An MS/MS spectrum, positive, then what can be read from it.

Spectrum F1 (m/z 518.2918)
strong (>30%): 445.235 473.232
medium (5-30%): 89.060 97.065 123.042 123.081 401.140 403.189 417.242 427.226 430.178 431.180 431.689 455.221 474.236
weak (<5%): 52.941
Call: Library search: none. Formula: undetermined. By mass alone: 89.060 C4H9O2+. It comes off at 6.6 min.

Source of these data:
Sample origin: Homo sapiens
Mass spectrometer: Q Exactive
Preparation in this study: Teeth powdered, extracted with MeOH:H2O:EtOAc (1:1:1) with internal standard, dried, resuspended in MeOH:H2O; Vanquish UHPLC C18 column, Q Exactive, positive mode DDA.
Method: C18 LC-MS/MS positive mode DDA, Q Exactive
Material: tooth crown (enamel and dentin)
Treatment: peroxymonosulfate bleaching
Study: phase 3 300 human teeth samples
Repository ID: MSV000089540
